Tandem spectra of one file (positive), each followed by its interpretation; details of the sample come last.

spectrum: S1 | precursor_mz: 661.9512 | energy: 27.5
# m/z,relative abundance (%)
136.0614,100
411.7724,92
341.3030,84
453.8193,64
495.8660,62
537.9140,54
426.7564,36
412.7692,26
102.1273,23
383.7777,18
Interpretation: By mass alone: 136.0614 C5H6N5+, 102.1273 C6H16N+. Observed at 1632 s.

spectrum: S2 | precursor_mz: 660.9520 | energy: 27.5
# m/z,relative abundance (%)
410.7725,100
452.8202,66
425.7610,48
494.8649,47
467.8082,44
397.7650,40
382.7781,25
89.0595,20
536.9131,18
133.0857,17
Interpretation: Reads as inorganic or metal-containing ion. Observed at 1635 s.

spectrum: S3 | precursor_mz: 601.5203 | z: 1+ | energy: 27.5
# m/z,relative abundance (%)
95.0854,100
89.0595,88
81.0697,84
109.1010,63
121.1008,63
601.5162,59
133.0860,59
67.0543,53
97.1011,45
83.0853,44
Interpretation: Ion formula probably C39H69O4+. Observed at 1643 s.
Annotated peaks: 601.5162 C39H69O4+ (precursor); 121.1008 C9H13+; 109.1010 C8H13+; 97.1011 C7H13+; 95.0854 C7H11+; 83.0853 C6H11+; 81.0697 C6H9+; 67.0543 C5H7+

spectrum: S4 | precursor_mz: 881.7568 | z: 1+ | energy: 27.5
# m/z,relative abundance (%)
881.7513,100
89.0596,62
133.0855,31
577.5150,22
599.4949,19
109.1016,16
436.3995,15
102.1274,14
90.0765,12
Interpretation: Ion formula probably C55H102NaO6+. Observed at 1644 s.
Annotated peaks: 881.7513 C55H102NaO6+ (precursor); 577.5150 C35H70NaO4+; 109.1016 C8H13+

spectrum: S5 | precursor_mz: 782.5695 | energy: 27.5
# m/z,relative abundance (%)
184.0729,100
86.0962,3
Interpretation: C44H81NO8P+; most likely C44H80NO8P as [M+H]+. No structure assigned. Observed at 1644 s.

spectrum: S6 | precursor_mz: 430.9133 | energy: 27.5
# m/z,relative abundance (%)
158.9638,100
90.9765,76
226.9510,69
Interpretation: Reads as salt cluster ion (C6H6O12Na7+). Observed at 1645 s.

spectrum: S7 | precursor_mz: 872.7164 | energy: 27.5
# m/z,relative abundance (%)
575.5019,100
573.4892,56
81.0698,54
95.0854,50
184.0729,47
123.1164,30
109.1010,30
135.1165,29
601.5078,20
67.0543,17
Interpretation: By mass alone: 135.1165 C10H15+, 123.1164 C9H15+, 109.1010 C8H13+, 95.0854 C7H11+, 81.0698 C6H9+, 67.0543 C5H7+. Observed at 1647 s.

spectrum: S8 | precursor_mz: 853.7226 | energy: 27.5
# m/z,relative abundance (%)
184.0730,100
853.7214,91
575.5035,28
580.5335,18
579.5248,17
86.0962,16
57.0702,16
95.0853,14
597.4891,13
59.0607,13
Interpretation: By mass alone: 95.0853 C7H11+, 86.0962 C5H12N+, 59.0607 C2H7N2+, 57.0702 C4H9+. Observed at 1649 s.

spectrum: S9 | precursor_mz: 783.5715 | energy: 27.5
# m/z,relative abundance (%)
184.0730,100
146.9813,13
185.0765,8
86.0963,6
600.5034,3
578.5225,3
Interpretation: Probably PC 36:4, C44H80NO8P, as [M+H]+. The selected precursor is its M+1 isotope peak. Observed at 1649 s.

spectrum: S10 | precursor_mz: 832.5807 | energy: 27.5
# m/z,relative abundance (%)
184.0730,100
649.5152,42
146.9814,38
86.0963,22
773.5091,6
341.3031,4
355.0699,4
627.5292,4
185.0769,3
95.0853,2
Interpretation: Ion formula probably C46H84NNaO8P+. Likely class: Glycerophospholipids. Observed at 1651 s.
Annotated peaks: 773.5091 C43H75NaO8P+; 146.9814 C2H5NaO4P+; 86.0963 C5H12N+

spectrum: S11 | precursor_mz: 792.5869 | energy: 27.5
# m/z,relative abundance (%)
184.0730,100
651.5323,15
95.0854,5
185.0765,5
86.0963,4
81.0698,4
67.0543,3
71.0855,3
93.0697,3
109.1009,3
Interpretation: C46H83NO7P+; most likely C46H82NO7P as [M+H]+. No structure assigned. Likely class: Glycerophospholipids. The spectrum may be mixed. Observed at 1652 s.
Annotated peaks: 95.0854 C7H11+

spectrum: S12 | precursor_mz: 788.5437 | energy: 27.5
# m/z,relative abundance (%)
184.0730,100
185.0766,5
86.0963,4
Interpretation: Probably PS 36:2, C42H78NO10P, as [M+H]+. The spectrum may be mixed. Observed at 1653 s.

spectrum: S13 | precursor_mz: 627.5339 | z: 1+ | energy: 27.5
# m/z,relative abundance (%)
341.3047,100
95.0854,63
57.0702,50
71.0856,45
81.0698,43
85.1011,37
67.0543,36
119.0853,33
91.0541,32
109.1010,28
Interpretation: Ion formula probably C41H71O4+. Observed at 1654 s.
Annotated peaks: 341.3047 C21H41O3+; 119.0853 C9H11+; 109.1010 C8H13+; 95.0854 C7H11+; 91.0541 C7H7+; 85.1011 C6H13+; 81.0698 C6H9+; 71.0856 C5H11+; 67.0543 C5H7+; 57.0702 C4H9+

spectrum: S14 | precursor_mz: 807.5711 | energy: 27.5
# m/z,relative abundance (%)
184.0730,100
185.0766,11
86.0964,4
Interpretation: Probably PC 38:6, C46H80NO8P, as [M+H]+. The selected precursor is its M+1 isotope peak. Observed at 1655 s.

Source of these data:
MS platform: Thermo Q Exactive Orbitrap
Run details: run type: pooled QC; method: positive mode; material: Heart; sample source: Heart; treatment: Control Diet; genotype: CHCHD10 S55L Het
Data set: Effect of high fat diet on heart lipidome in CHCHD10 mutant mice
